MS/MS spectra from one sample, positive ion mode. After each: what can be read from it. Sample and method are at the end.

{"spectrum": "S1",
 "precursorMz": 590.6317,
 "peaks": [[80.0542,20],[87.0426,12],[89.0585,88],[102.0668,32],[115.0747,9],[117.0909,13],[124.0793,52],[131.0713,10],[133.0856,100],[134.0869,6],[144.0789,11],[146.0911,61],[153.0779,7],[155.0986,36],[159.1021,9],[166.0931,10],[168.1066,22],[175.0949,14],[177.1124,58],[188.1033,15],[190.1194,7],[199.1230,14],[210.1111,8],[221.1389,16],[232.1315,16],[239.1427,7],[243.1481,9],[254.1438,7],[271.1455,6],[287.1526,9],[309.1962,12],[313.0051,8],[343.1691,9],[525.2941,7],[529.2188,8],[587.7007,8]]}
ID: By mass alone: 159.1021 C8H15O3+, 146.0911 C5H12N3O2+, 89.0585 C4H9O2+. Often a marker: 89.0585 (polyethylene glycol unit); isomers are possible. No confident formula. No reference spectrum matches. RT 4.4 min.

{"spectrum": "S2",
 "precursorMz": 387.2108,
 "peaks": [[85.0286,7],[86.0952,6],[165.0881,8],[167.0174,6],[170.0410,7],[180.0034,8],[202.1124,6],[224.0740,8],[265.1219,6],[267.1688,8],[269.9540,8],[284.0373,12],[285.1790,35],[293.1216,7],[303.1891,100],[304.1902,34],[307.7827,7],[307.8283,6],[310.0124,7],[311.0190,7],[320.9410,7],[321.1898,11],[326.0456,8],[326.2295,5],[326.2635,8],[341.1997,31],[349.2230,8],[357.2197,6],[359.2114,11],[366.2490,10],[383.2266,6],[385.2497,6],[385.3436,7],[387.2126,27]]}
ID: By mass alone: 86.0952 C5H12N+, 85.0286 C4H5O2+. No confident formula. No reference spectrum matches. RT 6.3 min.

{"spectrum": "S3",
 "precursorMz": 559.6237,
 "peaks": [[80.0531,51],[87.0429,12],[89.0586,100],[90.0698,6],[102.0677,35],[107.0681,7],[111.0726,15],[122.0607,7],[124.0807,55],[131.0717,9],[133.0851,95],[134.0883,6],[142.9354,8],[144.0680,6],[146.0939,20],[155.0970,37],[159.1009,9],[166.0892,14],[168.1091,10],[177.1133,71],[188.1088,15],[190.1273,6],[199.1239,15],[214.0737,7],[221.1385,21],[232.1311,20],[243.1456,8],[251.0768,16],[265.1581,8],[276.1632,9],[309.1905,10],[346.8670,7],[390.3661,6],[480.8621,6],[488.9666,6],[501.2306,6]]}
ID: By mass alone: 122.0607 C7H8NO+, 89.0586 C4H9O2+, 87.0429 C4H7O2+. Often a marker: 89.0586 (polyethylene glycol unit); isomers are possible. No confident formula. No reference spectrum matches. RT 4.4 min.

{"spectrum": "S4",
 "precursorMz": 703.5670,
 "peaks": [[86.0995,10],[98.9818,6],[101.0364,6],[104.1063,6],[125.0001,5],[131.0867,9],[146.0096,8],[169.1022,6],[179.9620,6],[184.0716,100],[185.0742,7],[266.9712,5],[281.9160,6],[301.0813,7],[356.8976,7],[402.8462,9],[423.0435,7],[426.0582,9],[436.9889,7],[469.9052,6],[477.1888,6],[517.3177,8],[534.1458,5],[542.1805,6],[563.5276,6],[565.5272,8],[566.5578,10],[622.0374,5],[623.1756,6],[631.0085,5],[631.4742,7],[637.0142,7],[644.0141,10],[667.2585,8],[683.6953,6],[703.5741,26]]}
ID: By mass alone: 169.1022 C13H13+, 131.0867 C10H11+, 104.1063 C5H14NO+. No confident formula. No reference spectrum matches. RT 5.8 min.

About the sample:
Species: Homo sapiens
Acquired on: impact
Time: day 0
Material: feces
Extract: ethanol-water (9:1)
Method: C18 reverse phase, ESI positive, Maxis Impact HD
Clinical group: healthy
Project: Malawi Legume Study
Accession: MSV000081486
